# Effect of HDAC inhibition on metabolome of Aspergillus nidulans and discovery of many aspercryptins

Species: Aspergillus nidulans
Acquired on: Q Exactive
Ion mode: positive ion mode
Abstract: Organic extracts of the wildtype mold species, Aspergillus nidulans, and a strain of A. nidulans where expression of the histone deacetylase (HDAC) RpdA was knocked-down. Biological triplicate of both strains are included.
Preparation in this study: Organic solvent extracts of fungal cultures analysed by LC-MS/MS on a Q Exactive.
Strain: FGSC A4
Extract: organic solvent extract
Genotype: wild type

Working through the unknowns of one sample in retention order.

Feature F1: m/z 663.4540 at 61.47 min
283.2632  739; 297.2787  557; 311.2944  1307; 439.2034  972 [C26H32O4P+]; 495.2658  10000 [C30H40O4P+]; 496.2692  798; 551.3285  7725 [C34H48O4P+]; 552.3323  713
607.3909  2070 [C38H56O4P+]
-> [M+H]+ of C42H63O4P; probably Tris(2,4-di-tert-butylphenyl)phosphate, CC(C)(C)c1ccc(OP(=O)(Oc2ccc(C(C)(C)C)cc2C(C)(C)C)Oc2ccc(C(C)(C)C)cc2C(C)(C)C)c(C(C)(C)C)c1 or a near isomer. Class: Organic phosphoric acids and derivatives. Confidence 0.74.
Candidates for C42H63O4P [M+H]+, with the chance of each: Tris(2,4-di-tert-butylphenyl)phosphate, CC(C)(C)c1ccc(OP(=O)(Oc2ccc(C(C)(C)C)cc2C(C)(C)C)Oc2ccc(C(C)(C)C)cc2C(C)(C)C)c(C(C)(C)C)c1 39%; tris(3,5-ditert-butylphenyl) phosphate, CC(C)(C)c1cc(OP(=O)(Oc2cc(C(C)(C)C)cc(C(C)(C)C)c2)Oc2cc(C(C)(C)C)cc(C(C)(C)C)c2)cc(C(C)(C)C)c1 4%; something else 57%

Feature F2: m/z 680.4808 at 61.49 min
89.0603  339; 309.2792  503; 311.2942  740; 495.2658  5303 [C30H40O4P+]; 496.2700  390; 551.3285  10000 [C34H48O4P+]; 552.3318  947; 607.3910  6631 [C38H56O4P+]
608.3950  579; 663.4542  1459 [C42H64O4P+]
-> [M+NH4]+ of C42H63O4P; best candidate, uncertain: Tris(2,4-di-tert-butylphenyl)phosphate, CC(C)(C)c1ccc(OP(=O)(Oc2ccc(C(C)(C)C)cc2C(C)(C)C)Oc2ccc(C(C)(C)C)cc2C(C)(C)C)c(C(C)(C)C)c1. Class: Organic phosphoric acids and derivatives. Confidence 0.51.
Candidates for C42H63O4P [M+NH4]+, with the chance of each: Tris(2,4-di-tert-butylphenyl)phosphate, CC(C)(C)c1ccc(OP(=O)(Oc2ccc(C(C)(C)C)cc2C(C)(C)C)Oc2ccc(C(C)(C)C)cc2C(C)(C)C)c(C(C)(C)C)c1 51%; something else 49%

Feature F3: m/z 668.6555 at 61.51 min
60.0452  4900 [C2H6NO+]; 71.0862  306; 81.0705  361; 83.0862  366; 95.0860  372; 109.1014  313; 155.0190  385; 171.0139  2163
172.0129  545; 173.0109  583; 252.2685  458 [C17H34N+]; 264.2685  4307 [C18H34N+]; 265.2524  1415 [C18H33O+]; 282.2790  7007 [C18H36NO+]; 300.2895  7036 [C18H38NO2+]; 301.2932  308
311.2942  317; 318.3001  2891 [C18H40NO3+]; 368.3884  1776 [C24H50NO+]; 391.3059  472; 392.3079  640; 632.6339  1594 [C42H82NO2+]; 650.6441  10000 [C42H84NO3+]; 651.6475  1270
668.6555  462 [precursor]
-> Tentatively the lipid Cer 42:0;O3 (C42H85NO4, [M+H]+). Confidence 0.53.

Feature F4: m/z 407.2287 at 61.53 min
57.0707  512 [C4H9+]; 71.0863  1263 [C5H11+]; 108.9780  326; 136.9726  6299 [C3H5O2S2+]; 164.9675  1499 [C4H5O3S2+]; 182.9781  10000 [C4H7O4S2+]
-> Likely formula C20H38O4S2 ([M+H]+, ion C20H39O4S2+). Confidence 0.89.
Candidates for C20H38O4S2 [M+H]+, with the chance of each: CCCCC(CC)COC(=O)CSSCC(=O)OCC(CC)CCCC 40%; CC(C)CCCCCOC(=O)CSSCC(=O)OCCCCCC(C)C 6%; octyl 2-[(2-octoxy-2-oxoethyl)disulfanyl]acetate, CCCCCCCCOC(=O)CSSCC(=O)OCCCCCCCC 4%; something else 50%

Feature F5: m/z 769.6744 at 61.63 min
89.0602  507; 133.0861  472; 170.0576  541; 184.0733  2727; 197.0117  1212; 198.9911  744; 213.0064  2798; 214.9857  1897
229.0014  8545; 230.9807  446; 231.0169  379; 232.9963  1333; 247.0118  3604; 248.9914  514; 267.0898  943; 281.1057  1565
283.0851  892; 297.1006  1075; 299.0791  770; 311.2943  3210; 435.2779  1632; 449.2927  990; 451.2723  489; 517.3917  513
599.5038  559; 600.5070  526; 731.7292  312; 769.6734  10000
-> By mass alone: 133.0861 C6H13O3+, 89.0602 C4H9O2+.

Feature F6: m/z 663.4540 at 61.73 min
173.0108  382; 283.2636  1237; 297.2792  1002; 311.2945  2886; 312.2978  510; 439.2034  1205 [C26H32O4P+]; 495.2659  10000 [C30H40O4P+]; 496.2693  544
551.3284  8110 [C34H48O4P+]; 552.3318  549; 607.3911  2467 [C38H56O4P+]; 645.5911  543
-> [M+H]+ of C42H63O4P; probably Tris(2,4-di-tert-butylphenyl)phosphate, CC(C)(C)c1ccc(OP(=O)(Oc2ccc(C(C)(C)C)cc2C(C)(C)C)Oc2ccc(C(C)(C)C)cc2C(C)(C)C)c(C(C)(C)C)c1 or a near isomer. Class: Organic phosphoric acids and derivatives. Confidence 0.73.
Candidates for C42H63O4P [M+H]+, with the chance of each: Tris(2,4-di-tert-butylphenyl)phosphate, CC(C)(C)c1ccc(OP(=O)(Oc2ccc(C(C)(C)C)cc2C(C)(C)C)Oc2ccc(C(C)(C)C)cc2C(C)(C)C)c(C(C)(C)C)c1 38%; tris(3,5-ditert-butylphenyl) phosphate, CC(C)(C)c1cc(OP(=O)(Oc2cc(C(C)(C)C)cc(C(C)(C)C)c2)Oc2cc(C(C)(C)C)cc(C(C)(C)C)c2)cc(C(C)(C)C)c1 4%; something else 58%

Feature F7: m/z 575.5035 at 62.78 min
57.0707  1158 [C4H9+]; 67.0550  2134 [C5H7+]; 69.0706  391 [C5H9+]; 71.0863  2010 [C5H11+]; 81.0705  4465 [C6H9+]; 83.0862  2006 [C6H11+]; 85.1018  1622 [C6H13+]; 91.0550  335
95.0861  5020 [C7H11+]; 97.1018  1438 [C7H13+]; 107.0858  685 [C8H11+]; 109.1015  2903 [C8H13+]; 111.1171  279; 121.1013  691 [C9H13+]; 123.1172  1885 [C9H15+]; 125.1328  308
133.1013  373 [C10H13+]; 135.1169  362 [C10H15+]; 137.1325  1428 [C10H17+]; 149.1328  710 [C11H17+]; 163.1482  393 [C12H19+]; 175.1484  347; 185.1149  7656; 239.2368  955 [C16H31O+]
245.2262  1185 [C18H29+]; 263.2370  1700 [C18H31O+]; 269.2478  1864 [C17H33O2+]; 283.2639  360 [C18H35O2+]; 299.1100  8906; 300.1137  915; 313.2735  1019 [C19H37O3+]; 413.2665  1940
575.5031  10000 [precursor]
-> Composition C37H67O4+; not identified further. Class: Glycerolipids. Confidence 0.98.

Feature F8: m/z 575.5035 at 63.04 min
57.0707  1389 [C4H9+]; 67.0550  2056 [C5H7+]; 69.0706  883 [C5H9+]; 71.0863  1444 [C5H11+]; 79.0549  228; 81.0705  4565 [C6H9+]; 83.0861  2222 [C6H11+]; 85.1018  1682 [C6H13+]
93.0703  634 [C7H9+]; 95.0860  5708 [C7H11+]; 97.1016  1334 [C7H13+]; 99.0807  249 [C6H11O+]; 107.0859  741 [C8H11+]; 109.1015  3074 [C8H13+]; 111.1171  303 [C8H15+]; 121.1013  850 [C9H13+]
123.1170  2451 [C9H15+]; 133.1010  280 [C10H13+]; 135.1168  568 [C10H15+]; 137.1325  1399 [C10H17+]; 147.1167  348 [C11H15+]; 149.1327  664 [C11H17+]; 151.1478  611 [C11H19+]; 161.1322  746 [C12H17+]
163.1483  253 [C12H19+]; 175.1483  262 [C13H19+]; 185.1151  1108; 239.2370  1923 [C16H31O+]; 245.2264  922 [C18H29+]; 263.2367  2075; 269.2476  1003 [C17H33O2+]; 283.2627  240
299.1100  3677; 313.2731  916; 413.2657  257; 575.5031  10000 [precursor]
-> Likely formula C37H68O5 ([M+H-H2O]+, ion C37H67O4+). Class: Glycerolipids. Confidence 0.88.

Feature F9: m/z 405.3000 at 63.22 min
57.0707  3584 [C4H9+]; 71.0862  10000 [C5H11+]; 85.1017  3186 [C6H13+]; 149.0232  6440 [C8H5O3+]; 167.0340  422 [C8H7O4+]
-> Likely formula C25H40O4 ([M+H]+, ion C25H41O4+). Class: Benzene and substituted derivatives. Confidence 0.97.
Candidates for C25H40O4 [M+H]+, with the chance of each: 1-O-heptyl 2-O-(8-methylnonyl) benzene-1,2-dicarboxylate, CCCCCCCOC(=O)c1ccccc1C(=O)OCCCCCCCC(C)C 20%; CC(C)CCCCCCCOC(=O)c1ccccc1C(=O)OCCCCC(C)C (in silico) 10%; CC(C)CCCCCCOC(=O)c1ccccc1C(=O)OCCCCCC(C)C 5%; CCCCCCCCCCOC(=O)c1ccccc1C(=O)OC(C(C)C)C(C)C 4%; something else 61%

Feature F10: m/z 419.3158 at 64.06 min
57.0707  2135 [C4H9+]; 71.0862  10000 [C5H11+]; 85.1018  5806 [C6H13+]; 149.0233  7607 [C8H5O3+]; 167.0339  889 [C8H7O4+]
-> Likely formula C26H42O4 ([M+H]+, ion C26H43O4+). Class: Benzene and substituted derivatives. Confidence 0.98.
Candidates for C26H42O4 [M+H]+, with the chance of each: Diisononyl phthalate, CC(C)CCCCCCOC(=O)c1ccccc1C(=O)OCCCCCCC(C)C 30%; Bis(3,5,5-trimethylhexyl) phthalate, CC(CCOC(=O)c1ccccc1C(=O)OCCC(C)CC(C)(C)C)CC(C)(C)C 5%; bis(2,4-dimethylheptyl) benzene-1,2-dicarboxylate, CCCC(C)CC(C)COC(=O)c1ccccc1C(=O)OCC(C)CC(C)CCC 3%; something else 62%

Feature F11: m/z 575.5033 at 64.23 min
57.0708  1180 [C4H9+]; 67.0551  1835 [C5H7+]; 69.0706  1198 [C5H9+]; 71.0864  1566 [C5H11+]; 81.0705  3223 [C6H9+]; 83.0862  1707 [C6H11+]; 85.1018  1417 [C6H13+]; 93.0704  630 [C7H9+]
95.0861  3538 [C7H11+]; 97.1017  1013 [C7H13+]; 107.0859  256 [C8H11+]; 109.1015  2539 [C8H13+]; 119.0859  201 [C9H11+]; 121.1015  804 [C9H13+]; 123.1171  1821 [C9H15+]; 133.1012  331 [C10H13+]
135.1170  318 [C10H15+]; 137.1325  1066 [C10H17+]; 147.1169  180 [C11H15+]; 149.1326  759 [C11H17+]; 151.1482  258 [C11H19+]; 157.0837  1859; 161.1325  328 [C12H17+]; 163.1480  253 [C12H19+]
185.1148  526; 239.2370  1448 [C16H31O+]; 245.2262  551 [C18H29+]; 263.2365  1561; 269.2471  594; 283.2634  864 [C18H35O2+]; 299.1102  3569; 313.2737  801 [C19H37O3+]
319.2634  167 [C21H35O2+]; 439.0210  167; 441.2971  821; 575.5034  10000 [precursor]
-> Composition C37H67O4+; not identified further. Confidence 0.99.

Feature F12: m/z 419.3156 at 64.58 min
57.0707  2290 [C4H9+]; 71.0862  10000 [C5H11+]; 85.1017  7080 [C6H13+]; 127.1483  323; 149.0233  4883 [C8H5O3+]
-> Likely formula C26H42O4 ([M+H]+, ion C26H43O4+). Class: Benzene and substituted derivatives. Confidence 0.97.
Candidates for C26H42O4 [M+H]+, with the chance of each: Diisononyl phthalate, CC(C)CCCCCCOC(=O)c1ccccc1C(=O)OCCCCCCC(C)C 30%; Bis(3,5,5-trimethylhexyl) phthalate, CC(CCOC(=O)c1ccccc1C(=O)OCCC(C)CC(C)(C)C)CC(C)(C)C 5%; bis(2,4-dimethylheptyl) benzene-1,2-dicarboxylate, CCCC(C)CC(C)COC(=O)c1ccccc1C(=O)OCC(C)CC(C)CCC 3%; something else 62%

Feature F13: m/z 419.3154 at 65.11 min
57.0707  2512 [C4H9+]; 71.0862  10000 [C5H11+]; 85.1017  7837 [C6H13+]; 127.1482  356; 149.0233  6318 [C8H5O3+]; 167.0339  353
-> Likely formula C26H42O4 ([M+H]+, ion C26H43O4+). Class: Benzene and substituted derivatives. Confidence 0.98.
Candidates for C26H42O4 [M+H]+, with the chance of each: Diisononyl phthalate, CC(C)CCCCCCOC(=O)c1ccccc1C(=O)OCCCCCCC(C)C 30%; Bis(3,5,5-trimethylhexyl) phthalate, CC(CCOC(=O)c1ccccc1C(=O)OCCC(C)CC(C)(C)C)CC(C)(C)C 5%; bis(2,4-dimethylheptyl) benzene-1,2-dicarboxylate, CCCC(C)CC(C)COC(=O)c1ccccc1C(=O)OCC(C)CC(C)CCC 3%; something else 62%

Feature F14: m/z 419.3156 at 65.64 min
57.0707  2479 [C4H9+]; 71.0862  9312 [C5H11+]; 85.1018  6899 [C6H13+]; 149.0233  10000 [C8H5O3+]; 167.0340  343
-> Likely formula C26H42O4 ([M+H]+, ion C26H43O4+). Class: Benzene and substituted derivatives. Confidence 0.99.
Candidates for C26H42O4 [M+H]+, with the chance of each: Diisononyl phthalate, CC(C)CCCCCCOC(=O)c1ccccc1C(=O)OCCCCCCC(C)C 30%; Bis(3,5,5-trimethylhexyl) phthalate, CC(CCOC(=O)c1ccccc1C(=O)OCCC(C)CC(C)(C)C)CC(C)(C)C 5%; bis(2,4-dimethylheptyl) benzene-1,2-dicarboxylate, CCCC(C)CC(C)COC(=O)c1ccccc1C(=O)OCC(C)CC(C)CCC 3%; something else 62%

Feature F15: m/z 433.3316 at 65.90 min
57.0707  2524 [C4H9+]; 71.0863  10000 [C5H11+]; 85.1018  8354 [C6H13+]; 149.0234  6938 [C8H5O3+]; 167.0340  665 [C8H7O4+]
-> Likely formula C27H44O4 ([M+H]+, ion C27H45O4+). Class: Benzene and substituted derivatives. Confidence 0.92.
Candidates for C27H44O4 [M+H]+, with the chance of each: CC(C)CCCCCCCOC(=O)c1ccccc1C(=O)OCCCCCCC(C)C 14%; 2-O-decyl 1-O-nonyl benzene-1,2-dicarboxylate, CCCCCCCCCCOC(=O)c1ccccc1C(=O)OCCCCCCCCC 9%; something else 77%

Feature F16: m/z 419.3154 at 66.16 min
57.0707  1737 [C4H9+]; 71.0862  7339 [C5H11+]; 85.1017  5820 [C6H13+]; 149.0233  10000 [C8H5O3+]; 167.0339  418 [C8H7O4+]
-> Likely formula C26H42O4 ([M+H]+, ion C26H43O4+). Class: Benzene and substituted derivatives. Confidence 0.99.
Candidates for C26H42O4 [M+H]+, with the chance of each: Diisononyl phthalate, CC(C)CCCCCCOC(=O)c1ccccc1C(=O)OCCCCCCC(C)C 30%; Bis(3,5,5-trimethylhexyl) phthalate, CC(CCOC(=O)c1ccccc1C(=O)OCCC(C)CC(C)(C)C)CC(C)(C)C 5%; bis(2,4-dimethylheptyl) benzene-1,2-dicarboxylate, CCCC(C)CC(C)COC(=O)c1ccccc1C(=O)OCC(C)CC(C)CCC 3%; something else 62%
